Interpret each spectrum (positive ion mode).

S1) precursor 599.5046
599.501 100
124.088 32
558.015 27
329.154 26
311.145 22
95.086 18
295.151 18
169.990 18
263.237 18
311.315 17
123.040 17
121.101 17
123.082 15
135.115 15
Tentative composition C39H67O4+. Retention time: 11.4 min.

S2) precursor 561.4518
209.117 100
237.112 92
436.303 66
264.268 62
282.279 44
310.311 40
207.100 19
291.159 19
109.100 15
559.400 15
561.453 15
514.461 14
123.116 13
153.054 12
Fragments with one fitting formula: 123.116 C9H15+, 109.100 C8H13+. Retention time: 11.3 min.

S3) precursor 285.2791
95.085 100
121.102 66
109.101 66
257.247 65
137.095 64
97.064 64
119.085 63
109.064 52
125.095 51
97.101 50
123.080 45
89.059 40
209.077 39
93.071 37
Composition C18H37O2+; not identified further. Retention time: 10.1 min.

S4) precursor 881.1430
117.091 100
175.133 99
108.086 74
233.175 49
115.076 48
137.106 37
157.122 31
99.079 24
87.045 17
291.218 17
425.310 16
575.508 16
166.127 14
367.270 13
Fragments with one fitting formula: 117.091 C6H13O2+, 115.076 C6H11O2+. Retention time: 10.7 min.

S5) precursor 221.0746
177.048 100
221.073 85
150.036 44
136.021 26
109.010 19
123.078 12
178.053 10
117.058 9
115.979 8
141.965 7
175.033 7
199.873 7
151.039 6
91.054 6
Tentatively 2-(4-Morpholinyl)benzothiazole, c1ccc2sc(N3CCOCC3)nc2c1 or a related isomer (C11H12N2OS, [M+H]+). Likely class: Benzothiazoles. This scan alone may not settle the call. Retention time: 13.5 min.
Assigned peaks: 91.054: C7H7+; 109.010: C6H5S+; 136.021: C7H6NS+; 175.033: C9H7N2S+; 177.048: C9H9N2S+; 221.073: C11H13N2OS+ (precursor)
Candidates for C11H12N2OS [M+H]+, with the chance of each: 2-(4-Morpholinyl)benzothiazole, c1ccc2sc(N3CCOCC3)nc2c1: 0.48; none of these: 0.52

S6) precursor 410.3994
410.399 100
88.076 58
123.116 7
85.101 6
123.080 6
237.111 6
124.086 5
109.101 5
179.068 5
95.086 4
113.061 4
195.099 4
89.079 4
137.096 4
Tentative formulas, best first: C26H52NO2+ 0.76. Top candidate: [M+H]+ of C26H51NO2. Assuming C26H52NO2+: assigned ions: 137.096 C9H13O+, 123.116 C9H15+, 113.061 C6H9O2+, 109.101 C8H13+, 95.086 C7H11+, 88.076 C4H10NO+, 85.101 C6H13+. Retention time: 10.7 min.

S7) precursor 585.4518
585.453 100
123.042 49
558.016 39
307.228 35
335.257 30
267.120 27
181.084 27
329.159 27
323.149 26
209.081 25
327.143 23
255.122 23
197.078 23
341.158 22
Composition C37H61O5+; not identified further. This scan alone may not settle the call. Retention time: 9.7 min.

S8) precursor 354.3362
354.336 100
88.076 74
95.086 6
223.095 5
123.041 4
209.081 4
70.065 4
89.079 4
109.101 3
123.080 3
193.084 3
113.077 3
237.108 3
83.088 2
Composition C22H44NO2+; not identified further. This scan alone may not settle the call. Retention time: 9.5 min.
Assigned peaks: 70.065: C4H8N+; 88.076: C4H10NO+; 95.086: C7H11+; 109.101: C8H13+; 354.336: C22H44NO2+ (precursor)

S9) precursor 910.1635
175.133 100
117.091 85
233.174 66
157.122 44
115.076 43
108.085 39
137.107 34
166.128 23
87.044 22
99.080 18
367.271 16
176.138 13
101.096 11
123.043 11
Fragments with one fitting formula: 157.122 C9H17O2+, 137.107 C8H13N2+, 117.091 C6H13O2+, 115.076 C6H11O2+, 101.096 C6H13O+, 87.044 C4H7O2+. Retention time: 10.9 min.

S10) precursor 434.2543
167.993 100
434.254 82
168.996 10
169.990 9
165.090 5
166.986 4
Tentative composition C25H40NOS2+. Retention time: 11.0 min.
Assigned peaks: 167.993: C7H6NS2+; 434.254: C25H40NOS2+ (precursor)
Candidates for C25H39NOS2 [M+H]+, with the chance of each: CCCCCCCCCCCCCCCCCC(=O)Sc1nc2ccccc2s1 (in silico): 0.11; none of these: 0.89

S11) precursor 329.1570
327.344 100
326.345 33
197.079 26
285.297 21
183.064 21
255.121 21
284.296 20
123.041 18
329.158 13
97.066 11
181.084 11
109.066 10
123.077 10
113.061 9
Fragments with one fitting formula: 109.066 C7H9O+. Retention time: 9.6 min.

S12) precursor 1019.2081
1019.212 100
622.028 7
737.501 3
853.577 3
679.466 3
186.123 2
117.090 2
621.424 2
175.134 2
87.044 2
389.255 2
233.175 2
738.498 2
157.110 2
Fragments with one fitting formula: 87.044 C4H7O2+. Retention time: 11.5 min.

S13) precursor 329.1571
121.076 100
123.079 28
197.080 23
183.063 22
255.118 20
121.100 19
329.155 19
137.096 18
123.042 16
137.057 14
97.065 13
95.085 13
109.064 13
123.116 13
Tentative composition C14H26NaO7+. Another ion of the same compound would help confirm this. Retention time: 10.6 min.
Assigned peaks: 95.085: C7H11+; 97.065: C6H9O+; 109.064: C7H9O+; 121.100: C9H13+; 123.116: C9H15+; 137.057: C6H10NaO2+; 137.096: C9H13O+; 183.063: C7H12NaO4+; 329.155: C14H26NaO7+ (precursor)

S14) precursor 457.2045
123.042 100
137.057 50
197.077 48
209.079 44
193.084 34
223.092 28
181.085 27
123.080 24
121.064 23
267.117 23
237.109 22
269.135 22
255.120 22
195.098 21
C20H34NaO10+; most likely C20H34O10 as [M+Na]+. No structure assigned. This scan alone may not settle the call. Retention time: 10.0 min.
Assigned peaks: 137.057: C6H10NaO2+; 181.085: C10H13O3+; 193.084: C9H14NaO3+; 197.077: C8H14NaO4+; 209.079: C9H14NaO4+; 237.109: C11H18NaO4+; 255.120: C11H20NaO5+; 269.135: C12H22NaO5+

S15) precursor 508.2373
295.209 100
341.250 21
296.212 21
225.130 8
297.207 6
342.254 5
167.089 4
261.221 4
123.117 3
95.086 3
Tentative formulas, best first: C26H38NO7S+ 0.66. Assuming C26H38NO7S+: peaks explained: 297.207 C17H29O4+, 295.209 C18H31OS+, 225.130 C13H21OS+, 167.089 C10H15S+. Retention time: 10.4 min.

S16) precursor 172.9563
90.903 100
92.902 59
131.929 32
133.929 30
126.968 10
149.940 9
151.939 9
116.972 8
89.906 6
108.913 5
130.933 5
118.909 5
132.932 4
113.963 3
Reads as inorganic or metal-containing ion. Retention time: 13.2 min.

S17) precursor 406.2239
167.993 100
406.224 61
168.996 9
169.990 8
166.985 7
Tentative composition C23H36NOS2+. Retention time: 10.5 min.
Assigned peaks: 167.993: C7H6NS2+; 406.224: C23H36NOS2+ (precursor)
Candidates for C23H35NOS2 [M+H]+, with the chance of each: CCCCCCCCCCCCCCCC(=O)Sc1nc2ccccc2s1 (in silico): 0.15; none of these: 0.85

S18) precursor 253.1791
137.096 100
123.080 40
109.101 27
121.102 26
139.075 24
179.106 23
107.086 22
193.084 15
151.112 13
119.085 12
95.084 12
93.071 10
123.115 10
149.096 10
C15H25O3+; most likely C15H24O3 as [M+H]+. No structure assigned. Retention time: 11.5 min.
Assigned peaks: 107.086: C8H11+; 109.101: C8H13+; 119.085: C9H11+; 121.102: C9H13+; 137.096: C9H13O+; 139.075: C8H11O2+; 149.096: C10H13O+; 151.112: C10H15O+; 179.106: C11H15O2+

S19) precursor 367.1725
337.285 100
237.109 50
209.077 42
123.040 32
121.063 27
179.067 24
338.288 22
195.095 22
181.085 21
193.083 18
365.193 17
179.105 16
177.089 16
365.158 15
Tentative composition C17H28NaO7+. The call may need more than this one scan. Retention time: 9.5 min.

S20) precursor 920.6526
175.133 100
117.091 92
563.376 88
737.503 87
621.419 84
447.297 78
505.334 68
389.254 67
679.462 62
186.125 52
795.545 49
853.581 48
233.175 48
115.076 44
Fragments with one fitting formula: 117.091 C6H13O2+, 115.076 C6H11O2+. Retention time: 10.8 min.

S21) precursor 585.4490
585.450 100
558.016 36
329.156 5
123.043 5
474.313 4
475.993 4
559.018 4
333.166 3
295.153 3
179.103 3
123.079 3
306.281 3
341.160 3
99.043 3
Tentative composition C35H62NaO5+. Another ion of the same compound would help confirm this. Retention time: 11.1 min.

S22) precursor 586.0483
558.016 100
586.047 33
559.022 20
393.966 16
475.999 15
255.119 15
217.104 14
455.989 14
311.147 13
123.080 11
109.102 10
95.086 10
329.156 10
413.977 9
Mass differences fit C2H4 to 558.016. Fragments with one fitting formula: 95.086 C7H11+. Retention time: 11.5 min.

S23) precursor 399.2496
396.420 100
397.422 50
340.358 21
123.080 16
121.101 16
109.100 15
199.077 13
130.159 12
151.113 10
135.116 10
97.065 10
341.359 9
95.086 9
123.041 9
Fragments with one fitting formula: 135.116 C10H15+, 130.159 C8H20N+, 121.101 C9H13+, 97.065 C6H9O+, 95.086 C7H11+. Retention time: 11.3 min.

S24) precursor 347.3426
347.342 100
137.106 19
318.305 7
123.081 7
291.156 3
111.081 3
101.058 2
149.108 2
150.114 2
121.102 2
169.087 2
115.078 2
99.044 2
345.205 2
Fragments with one fitting formula: 111.081 C7H11O+, 99.044 C5H7O2+. Retention time: 11.0 min.

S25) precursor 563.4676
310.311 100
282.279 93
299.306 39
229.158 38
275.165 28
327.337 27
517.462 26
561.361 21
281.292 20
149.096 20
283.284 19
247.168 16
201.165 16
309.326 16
Mass differences fit CH2O2 to 517.462. Retention time: 11.1 min.

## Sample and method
Source given for the study: food metagenome
Mass spectrometer: maXis
Preparation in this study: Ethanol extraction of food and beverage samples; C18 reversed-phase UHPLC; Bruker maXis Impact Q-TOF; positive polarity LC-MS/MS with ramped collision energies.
Extract: ethanol
Material: food and beverage
Method: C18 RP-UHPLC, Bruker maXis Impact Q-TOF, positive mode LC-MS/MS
Project: Global Foodomics dataset 3500
